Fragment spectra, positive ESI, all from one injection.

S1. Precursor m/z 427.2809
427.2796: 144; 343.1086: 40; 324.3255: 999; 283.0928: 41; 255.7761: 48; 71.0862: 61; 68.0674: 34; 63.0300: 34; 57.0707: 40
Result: Ion formula probably C25H40NaO4+. Another ion of the same compound would help confirm this. Some main peaks are unassigned, so the spectrum may be mixed. RT 3205 s.

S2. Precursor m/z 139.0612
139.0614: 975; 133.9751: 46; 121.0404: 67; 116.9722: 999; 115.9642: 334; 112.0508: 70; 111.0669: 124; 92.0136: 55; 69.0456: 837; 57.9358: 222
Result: Losses from the precursor: CO to 111.0669. Small ions: 112.0508 C4H6N3O+, 111.0669 C4H7N4+. No confident formula. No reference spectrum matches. RT 3123 s.

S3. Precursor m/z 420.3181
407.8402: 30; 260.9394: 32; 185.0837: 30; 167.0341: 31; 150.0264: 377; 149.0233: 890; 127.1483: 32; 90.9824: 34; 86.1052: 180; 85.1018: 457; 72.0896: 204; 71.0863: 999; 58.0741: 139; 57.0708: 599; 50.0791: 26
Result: [M+H]+ of C26H42O4; a weak lead is Diisononyl phthalate, CC(C)CCCCCCOC(=O)c1ccccc1C(=O)OCCCCCCC(C)C or something close to it. What was isolated is the M+1 isotope of that ion. Estimated probability 0.52. RT 3066 s.

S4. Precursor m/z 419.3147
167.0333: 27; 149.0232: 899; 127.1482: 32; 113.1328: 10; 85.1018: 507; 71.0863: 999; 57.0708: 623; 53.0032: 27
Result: Small ions: 149.0232 C8H5O3+, 85.1018 C6H13+. Commonly read as 149.0232 (phthalate), though other structures fit. No confident formula. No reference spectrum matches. RT 3055 s.

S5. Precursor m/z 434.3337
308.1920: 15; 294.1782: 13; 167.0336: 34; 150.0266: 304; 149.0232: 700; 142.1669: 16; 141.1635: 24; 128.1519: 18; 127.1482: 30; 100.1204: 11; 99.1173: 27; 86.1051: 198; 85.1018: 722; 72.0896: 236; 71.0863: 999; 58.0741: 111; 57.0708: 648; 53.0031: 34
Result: [M+H]+ of C27H44O4; a weak lead is CCCCCCCCCCOC(=O)c1ccccc1C(=O)OCCC(C)CC(C)(C)C or something close to it. Likely class: Benzene and substituted derivatives. What was isolated is the M+1 isotope of that ion. Estimated probability 0.52. RT 3133 s.

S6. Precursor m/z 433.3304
293.1739: 13; 275.1627: 13; 167.0338: 33; 149.0232: 971 C8H5O3+; 141.1634: 28; 127.1481: 38; 121.0285: 13; 99.1173: 27; 85.1018: 692 C6H13+; 71.0863: 999 C5H11+; 57.0708: 627 C4H9+; 53.0031: 27
Result: Ion C27H45O4+, likely [M+H]+ of C27H44O4; structure open. Estimated probability 0.92. RT 3165 s.
Chance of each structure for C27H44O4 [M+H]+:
- CC(C)CCCCCCCOC(=O)c1ccccc1C(=O)OCCCCCCC(C)C, p=0.14
- 2-O-decyl 1-O-nonyl benzene-1,2-dicarboxylate, CCCCCCCCCCOC(=O)c1ccccc1C(=O)OCCCCCCCCC, p=0.09
- not listed, p=0.77

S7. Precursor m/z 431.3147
360.8284: 86; 335.9138: 77; 149.0231: 999 C8H5O3+; 125.1327: 306 C9H17+; 114.9124: 78; 85.1017: 175 C6H13+; 83.0861: 247 C6H11+; 81.9905: 80; 71.0863: 246 C5H11+; 71.0066: 64; 69.0706: 471 C5H9+; 63.9961: 74; 57.0707: 380 C4H9+; 57.0685: 52
Result: Ion C27H43O4+, likely [M+H]+ of C27H42O4; structure open. Estimated probability 0.82. RT 3094 s.
Chance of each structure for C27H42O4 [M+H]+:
- CCCCCC=CCCOC(=O)c1ccccc1C(=O)OCCCCCCCCCC (in silico), p=0.15
- 2-O-pent-4-enyl 1-O-tetradecyl benzene-1,2-dicarboxylate, C=CCCCOC(=O)c1ccccc1C(=O)OCCCCCCCCCCCCCC, p=0.05
- C=C(C)CCOC(=O)c1ccccc1C(=O)OCCCCCCCCCCCCCC, p=0.05
- not listed, p=0.75

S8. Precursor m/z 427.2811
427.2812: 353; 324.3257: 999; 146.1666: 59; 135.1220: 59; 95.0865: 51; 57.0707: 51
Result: The ion is C25H40NaO4+. Another ion of the same compound would help confirm this. Some main peaks are unassigned, so the spectrum may be mixed. RT 3146 s.

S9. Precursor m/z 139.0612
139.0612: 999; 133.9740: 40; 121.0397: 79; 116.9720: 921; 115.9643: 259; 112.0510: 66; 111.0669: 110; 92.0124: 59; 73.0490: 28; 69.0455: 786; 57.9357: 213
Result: Losses from the precursor: CO to 111.0669. Small ions: 112.0510 C4H6N3O+, 111.0669 C4H7N4+. No confident formula. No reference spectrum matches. RT 3066 s.

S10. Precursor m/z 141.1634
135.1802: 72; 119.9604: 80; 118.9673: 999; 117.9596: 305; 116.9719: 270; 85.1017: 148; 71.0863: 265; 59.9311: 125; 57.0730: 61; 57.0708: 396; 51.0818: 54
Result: The ion is C10H21+. Some main peaks are unassigned, so the spectrum may be mixed. RT 3170 s.

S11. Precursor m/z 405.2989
342.4214: 64; 326.8727: 66; 149.0231: 980 C8H5O3+; 105.1159: 60; 94.8885: 55; 85.1019: 326 C6H13+; 71.0863: 360 C5H11+; 68.0759: 54; 65.0392: 57 C5H5+; 57.0708: 999 C4H9+; 55.0175: 49 C3H3O+
Result: Ion C25H41O4+, likely [M+H]+ of C25H40O4; structure open. Likely class: Benzene and substituted derivatives. Estimated probability 0.97. RT 3156 s.
Chance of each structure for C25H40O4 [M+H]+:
- 1-O-heptyl 2-O-(8-methylnonyl) benzene-1,2-dicarboxylate, CCCCCCCOC(=O)c1ccccc1C(=O)OCCCCCCCC(C)C, p=0.20
- CC(C)CCCCCCCOC(=O)c1ccccc1C(=O)OCCCCC(C)C (in silico), p=0.10
- CC(C)CCCCCCOC(=O)c1ccccc1C(=O)OCCCCCC(C)C, p=0.05
- CCCCCCCCCCOC(=O)c1ccccc1C(=O)OC(C(C)C)C(C)C, p=0.04
- not listed, p=0.61

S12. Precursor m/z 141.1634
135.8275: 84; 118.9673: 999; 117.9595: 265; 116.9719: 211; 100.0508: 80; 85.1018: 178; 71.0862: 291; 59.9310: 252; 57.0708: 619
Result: The ion is C10H21+. Some main peaks are unassigned, so the spectrum may be mixed. RT 3198 s.

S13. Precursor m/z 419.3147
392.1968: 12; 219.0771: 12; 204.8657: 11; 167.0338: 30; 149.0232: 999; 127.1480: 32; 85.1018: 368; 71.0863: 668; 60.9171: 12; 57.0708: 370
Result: Small ions: 149.0232 C8H5O3+, 85.1018 C6H13+. Commonly read as 149.0232 (phthalate), though other structures fit. No confident formula. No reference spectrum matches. RT 3110 s.

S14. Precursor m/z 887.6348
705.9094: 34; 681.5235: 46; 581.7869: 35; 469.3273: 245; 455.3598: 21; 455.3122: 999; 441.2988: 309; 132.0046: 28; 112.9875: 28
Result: Ion formula probably C54H88NaO8+. RT 3196 s.

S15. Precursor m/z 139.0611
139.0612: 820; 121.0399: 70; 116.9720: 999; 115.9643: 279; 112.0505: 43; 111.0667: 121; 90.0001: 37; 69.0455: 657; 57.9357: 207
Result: Losses from the precursor: CO to 111.0667. Small ions: 111.0667 C4H7N4+. No confident formula. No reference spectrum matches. RT 3158 s.

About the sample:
Acquired on: Q Exactive
Material: sewage sludge
Method: iterative inclusion list acquisition
Data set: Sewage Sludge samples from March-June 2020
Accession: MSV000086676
